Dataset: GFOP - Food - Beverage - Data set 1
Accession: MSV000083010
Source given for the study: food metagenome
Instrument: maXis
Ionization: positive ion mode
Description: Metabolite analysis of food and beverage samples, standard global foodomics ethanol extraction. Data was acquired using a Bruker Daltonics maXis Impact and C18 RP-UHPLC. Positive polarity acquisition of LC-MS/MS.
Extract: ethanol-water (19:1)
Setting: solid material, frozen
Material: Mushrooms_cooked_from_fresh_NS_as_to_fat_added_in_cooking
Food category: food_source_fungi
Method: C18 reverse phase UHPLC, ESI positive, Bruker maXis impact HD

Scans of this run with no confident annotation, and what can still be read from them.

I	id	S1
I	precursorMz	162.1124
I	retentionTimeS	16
162.1121  100% (C7H16NO3+ precursor)
103.0389  64% (C4H7O3+ loss of C3H9N)
102.0917  56% (C5H12NO+ loss of C2H4O2)
85.0283  43% (C4H5O2+ loss of C3H11NO)
146.0599  19%
118.0658  18%
117.0559  15%
160.1340  12%
98.0599  8% (C5H8NO+ loss of C2H8O2)
60.0824  8%
ID: Composition C7H16NO3+; not identified further. This scan alone may not settle the call. Estimated probability 0.97.

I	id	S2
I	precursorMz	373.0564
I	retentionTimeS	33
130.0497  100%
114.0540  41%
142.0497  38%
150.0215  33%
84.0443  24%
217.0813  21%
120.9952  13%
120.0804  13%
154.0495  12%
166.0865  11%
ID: Fragments with one fitting formula: 166.0865 C9H12NO2+, 154.0495 C7H8NO3+, 142.0497 C6H8NO3+, 130.0497 C5H8NO3+, 120.0804 C8H10N+, 84.0443 C4H6NO+. Commonly read as 84.0443 (glutamate or glutamine fragment), though other structures fit. No confident formula. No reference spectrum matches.

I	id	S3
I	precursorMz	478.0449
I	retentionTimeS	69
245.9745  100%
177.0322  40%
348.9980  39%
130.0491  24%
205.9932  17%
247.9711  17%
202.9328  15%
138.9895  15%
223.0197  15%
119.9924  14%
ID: Fragments with one fitting formula: 130.0491 C5H8NO3+. No confident formula. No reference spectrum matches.

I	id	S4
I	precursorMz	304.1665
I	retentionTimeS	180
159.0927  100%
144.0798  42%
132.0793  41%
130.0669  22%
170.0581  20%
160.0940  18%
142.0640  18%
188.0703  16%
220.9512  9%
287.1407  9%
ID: Composition C16H22N3O3+; not identified further. This scan alone may not settle the call.

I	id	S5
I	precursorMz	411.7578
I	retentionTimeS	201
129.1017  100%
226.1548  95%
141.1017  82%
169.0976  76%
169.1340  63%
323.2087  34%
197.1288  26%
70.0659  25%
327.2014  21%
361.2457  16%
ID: Fragments with one fitting formula: 169.1340 C9H17N2O+, 169.0976 C8H13N2O2+, 141.1017 C7H13N2O+, 129.1017 C6H13N2O+. No confident formula. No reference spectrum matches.

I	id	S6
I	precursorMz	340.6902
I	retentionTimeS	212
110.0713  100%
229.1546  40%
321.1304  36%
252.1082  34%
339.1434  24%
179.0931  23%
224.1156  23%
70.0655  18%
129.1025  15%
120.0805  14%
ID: Fragments with one fitting formula: 129.1025 C6H13N2O+, 120.0805 C8H10N+, 110.0713 C5H8N3+, 70.0655 C4H8N+. Commonly read as 110.0713 (histidine immonium), 70.0655 (proline immonium), though other structures fit. No confident formula. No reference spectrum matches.

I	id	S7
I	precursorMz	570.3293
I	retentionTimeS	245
360.1916  100% (C19H26N3O4+)
457.2448  66% (C24H33N4O5+ loss of C6H11NO)
263.1388  48% (C14H19N2O3+)
183.1490  23% (C10H19N2O+)
211.1439  19% (C11H19N2O2+)
570.3290  17% (C30H44N5O6+ precursor)
361.1933  17%
458.2495  16%
195.1106  14%
126.0543  13% (C6H8NO2+)
ID: C30H44N5O6+; most likely C30H43N5O6 as [M+H]+. No structure assigned. Class: Polypeptides. Estimated probability 0.86.
Ranked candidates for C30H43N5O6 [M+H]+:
CC(C)CC(N)C(=O)N1CCCC1C(=O)N1CCCC1C(=O)N1CCCC1C(=O)NC(Cc1ccccc1)C(=O)O: 0.30
CCC(C)C(N)C(=O)N1CCCC1C(=O)N1CCCC1C(=O)N1CCCC1C(=O)NC(Cc1ccccc1)C(=O)O (in silico): 0.07
not listed: 0.63

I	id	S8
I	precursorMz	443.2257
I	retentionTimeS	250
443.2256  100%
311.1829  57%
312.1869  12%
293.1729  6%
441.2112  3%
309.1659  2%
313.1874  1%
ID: Ion formula probably C22H35O9+. This scan alone may not settle the call.

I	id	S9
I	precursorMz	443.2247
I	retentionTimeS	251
443.2249  100% (C20H36NaO9+ precursor)
311.1824  62% (C15H28NaO5+ loss of C5H8O4)
441.2090  22%
309.1672  13% (C15H26NaO5+ loss of C5H10O4)
312.1847  11%
293.1718  6% (C15H26NaO4+ loss of C5H10O5)
310.1718  2%
129.1001  2%
313.1939  1%
ID: Ion formula probably C20H36NaO9+. Another ion of the same compound would help confirm this. Estimated probability 0.69.

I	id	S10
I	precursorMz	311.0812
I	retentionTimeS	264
156.0768  100% (C6H10N3O2+ (*Nc1cc(OC)nc(OC)n1))
156.0113  38% (C6H6NO2S+ (*S(=O)(=O)c1ccc(N)cc1))
108.0444  35% (C6H6NO+)
92.0496  19% (C6H6N+ (*c1ccc(N)cc1))
311.0808  18% (C12H15N4O4S+ precursor)
245.1035  12% (C12H13N4O2+ loss of H2O2S)
154.0610  11% (C6H8N3O2+ (*Nc1cc(OC)nc(OC)n1))
218.0230  9% (C6H8N3O4S+ (*S(=O)(=O)Nc1cc(OC)nc(OC)n1))
155.0686  8%
173.0582  8%
ID: Likely Sulfadimethoxine, COc1cc(NS(=O)(=O)c2ccc(N)cc2)nc(OC)n1 (C12H14N4O4S, [M+H]+). Class: Benzene and substituted derivatives. Estimated probability 0.79.
Ranked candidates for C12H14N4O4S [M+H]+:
Sulfadimethoxine, COc1cc(NS(=O)(=O)c2ccc(N)cc2)nc(OC)n1: 0.79
sulphamoprine, COc1cc(OC)nc(NS(=O)(=O)c2ccc(N)cc2)n1: 0.09
Sulfadoxine, COc1ncnc(NS(=O)(=O)c2ccc(N)cc2)c1OC: 0.05
not listed: 0.07

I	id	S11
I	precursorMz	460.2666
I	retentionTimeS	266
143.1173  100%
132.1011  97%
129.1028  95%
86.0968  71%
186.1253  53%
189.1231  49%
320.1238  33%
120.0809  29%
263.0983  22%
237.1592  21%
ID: Fragments with one fitting formula: 120.0809 C8H10N+, 86.0968 C5H12N+. Commonly read as 120.0809 (phenylalanine immonium), 86.0968 (leucine or isoleucine immonium), though other structures fit. No confident formula. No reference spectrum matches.

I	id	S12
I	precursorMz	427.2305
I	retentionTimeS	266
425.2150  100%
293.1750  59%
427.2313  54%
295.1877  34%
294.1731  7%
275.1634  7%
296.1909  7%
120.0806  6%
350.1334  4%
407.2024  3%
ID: Losses from the precursor: C5H8O4 to 295.1877. Fragments with one fitting formula: 120.0806 C8H10N+. No confident formula. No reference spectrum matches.

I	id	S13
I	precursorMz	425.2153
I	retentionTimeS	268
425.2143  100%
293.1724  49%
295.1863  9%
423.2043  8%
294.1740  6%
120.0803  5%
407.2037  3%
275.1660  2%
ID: Losses from the precursor: C5H8O4 to 293.1724. Fragments with one fitting formula: 120.0803 C8H10N+. No confident formula. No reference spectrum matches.

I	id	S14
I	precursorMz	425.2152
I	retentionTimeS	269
425.2154  100% (C20H34NaO8+ precursor)
293.1725  54% (C15H26NaO4+ loss of C5H8O4)
423.1981  6%
294.1745  6%
275.1605  5%
295.1882  2% (C15H28NaO4+ loss of C5H6O4)
407.2076  2%
ID: C20H34NaO8+; most likely C20H34O8 as [M+Na]+. No structure assigned. Estimated probability 0.71.

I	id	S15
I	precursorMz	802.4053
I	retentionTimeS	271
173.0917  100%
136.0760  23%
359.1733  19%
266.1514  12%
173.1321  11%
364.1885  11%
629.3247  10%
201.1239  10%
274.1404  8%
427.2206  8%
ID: Fragments with one fitting formula: 173.1321 C13H17+, 173.0917 C7H13N2O3+, 136.0760 C8H10NO+. Commonly read as 136.0760 (tyrosine immonium), though other structures fit. No confident formula. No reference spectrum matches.

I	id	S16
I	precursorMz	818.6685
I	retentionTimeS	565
692.6556  100% (C44H86NO4+ loss of C2H6O6)
693.6633  50%
298.2749  14% (C18H36NO2+)
694.6641  12%
280.2612  11%
184.0718  6%
674.6509  6%
262.2545  5%
263.2400  3%
281.2706  2%
ID: Ion formula probably C46H92NO10+. Another ion of the same compound would help confirm this. Estimated probability 0.66.

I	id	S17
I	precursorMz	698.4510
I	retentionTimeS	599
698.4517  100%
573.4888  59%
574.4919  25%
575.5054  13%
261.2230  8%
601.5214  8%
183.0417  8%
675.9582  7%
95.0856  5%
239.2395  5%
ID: Fragments with one fitting formula: 95.0856 C7H11+. No confident formula. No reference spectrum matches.

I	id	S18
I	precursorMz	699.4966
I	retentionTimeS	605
573.4871  100% (C37H65O4+ loss of C2H7O4P)
575.5021  46% (C37H67O4+ loss of C2H5O4P)
574.4919  40%
313.2745  20% (C19H37O3+)
576.5070  15%
239.2359  13% (C16H31O+)
599.5034  9% (C39H67O4+ loss of H5O4P)
183.0405  8% (C5H12O5P+)
601.5142  8%
261.2253  8%
ID: Tentatively CCC=CCC=CCC=CCCCCCCCC(=O)OC(COC(=O)CCCCCCCCCCCCCCC)COP(=O)(O)OCC or a related isomer (C39H71O8P, [M+H]+). Class: Glycerophospholipids. Estimated probability 0.67.
Ranked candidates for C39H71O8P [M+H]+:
CCC=CCC=CCC=CCCCCCCCC(=O)OC(COC(=O)CCCCCCCCCCCCCCC)COP(=O)(O)OCC: 0.67
CCC=CCC=CCC=CCCCCCCCC(=O)OCC(COP(=O)(O)OCC)OC(=O)CCCCCCCCCCCCCCC (in silico): 0.04
not listed: 0.29

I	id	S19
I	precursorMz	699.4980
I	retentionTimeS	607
573.4891  100% (C37H65O4+ loss of C2H7O4P)
574.4920  42%
575.5007  41%
313.2745  14% (C19H37O3+)
576.5013  11%
599.5087  11%
183.0409  9% (C5H12O5P+)
601.5165  7% (C39H69O4+ loss of H3PO4)
335.2532  7%
95.0857  6% (C7H11+)
ID: Tentatively CCC=CCC=CCC=CCCCCCCCC(=O)OC(COC(=O)CCCCCCCCCCCCCCC)COP(=O)(O)OCC or a related isomer (C39H71O8P, [M+H]+). Class: Glycerophospholipids. Estimated probability 0.67.
Ranked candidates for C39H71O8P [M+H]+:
CCC=CCC=CCC=CCCCCCCCC(=O)OC(COC(=O)CCCCCCCCCCCCCCC)COP(=O)(O)OCC: 0.67
CCC=CCC=CCC=CCCCCCCCC(=O)OCC(COP(=O)(O)OCC)OC(=O)CCCCCCCCCCCCCCC (in silico): 0.04
not listed: 0.29

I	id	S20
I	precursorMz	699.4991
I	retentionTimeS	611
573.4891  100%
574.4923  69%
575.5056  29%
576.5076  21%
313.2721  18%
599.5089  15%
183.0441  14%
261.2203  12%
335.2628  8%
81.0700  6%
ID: Tentatively CCC=CCC=CCC=CCCCCCCCC(=O)OC(COC(=O)CCCCCCCCCCCCCCC)COP(=O)(O)OCC or a related isomer (C39H71O8P, [M+H]+).

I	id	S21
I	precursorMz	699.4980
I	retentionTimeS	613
573.4886  100% (C37H65O4+ loss of C2H7O4P)
575.4997  47%
574.4947  37%
183.0416  20% (C5H12O5P+)
313.2770  15%
576.5043  13%
599.5052  11%
261.2201  11% (C18H29O+)
239.2375  10% (C16H31O+)
602.5268  8%
ID: Tentatively CCC=CCC=CCC=CCCCCCCCC(=O)OC(COC(=O)CCCCCCCCCCCCCCC)COP(=O)(O)OCC or a related isomer (C39H71O8P, [M+H]+). Class: Glycerophospholipids. Estimated probability 0.67.
Ranked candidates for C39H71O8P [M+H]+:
CCC=CCC=CCC=CCCCCCCCC(=O)OC(COC(=O)CCCCCCCCCCCCCCC)COP(=O)(O)OCC: 0.67
CCC=CCC=CCC=CCCCCCCCC(=O)OCC(COP(=O)(O)OCC)OC(=O)CCCCCCCCCCCCCCC (in silico): 0.04
not listed: 0.29

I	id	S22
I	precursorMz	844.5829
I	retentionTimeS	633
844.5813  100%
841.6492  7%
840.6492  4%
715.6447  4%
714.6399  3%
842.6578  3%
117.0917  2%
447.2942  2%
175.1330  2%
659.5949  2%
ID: Ion formula probably C49H83NO8P+. This scan alone may not settle the call.

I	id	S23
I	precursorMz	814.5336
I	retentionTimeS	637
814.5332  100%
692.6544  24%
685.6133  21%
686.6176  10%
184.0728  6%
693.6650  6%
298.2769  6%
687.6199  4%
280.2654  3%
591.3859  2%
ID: Ion formula probably C45H78NNaO8P+. Another ion of the same compound would help confirm this.

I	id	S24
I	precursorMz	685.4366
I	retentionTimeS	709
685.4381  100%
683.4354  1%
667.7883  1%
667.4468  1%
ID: Composition C42H63NaO4P+; not identified further. Another ion of the same compound would help confirm this.

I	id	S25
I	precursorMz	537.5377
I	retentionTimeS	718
282.2793  100% (C18H36NO+)
299.3062  26% (C18H39N2O+)
283.2829  20%
281.2954  15% (C18H37N2+)
300.3092  6%
537.5363  5% (C34H69N2O2+ precursor)
535.3251  4%
ID: Tentatively N-[2-(hexadecanoylamino)ethyl]hexadecanamide, CCCCCCCCCCCCCCCC(=O)NCCNC(=O)CCCCCCCCCCCCCCC or a related isomer (C34H68N2O2, [M+H]+). Class: Fatty Acyls. Estimated probability 0.68.
Ranked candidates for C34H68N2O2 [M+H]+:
N-[2-(hexadecanoylamino)ethyl]hexadecanamide, CCCCCCCCCCCCCCCC(=O)NCCNC(=O)CCCCCCCCCCCCCCC: 0.68
not listed: 0.32

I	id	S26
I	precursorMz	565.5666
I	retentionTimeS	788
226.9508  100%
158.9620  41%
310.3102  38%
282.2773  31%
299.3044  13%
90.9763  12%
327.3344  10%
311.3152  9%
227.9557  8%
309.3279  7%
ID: Ion formula probably C36H73N2O2+. This scan alone may not settle the call. Some main peaks are unassigned, so the spectrum may be mixed.

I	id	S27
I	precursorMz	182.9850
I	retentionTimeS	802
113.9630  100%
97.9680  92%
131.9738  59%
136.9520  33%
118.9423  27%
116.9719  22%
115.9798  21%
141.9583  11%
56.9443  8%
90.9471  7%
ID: Reads as inorganic or metal-containing ion. Estimated probability 0.80.

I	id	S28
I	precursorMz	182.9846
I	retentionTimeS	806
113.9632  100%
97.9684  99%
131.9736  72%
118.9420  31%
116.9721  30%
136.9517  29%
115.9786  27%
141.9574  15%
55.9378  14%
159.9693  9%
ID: Reads as inorganic or metal-containing ion. Estimated probability 0.80.
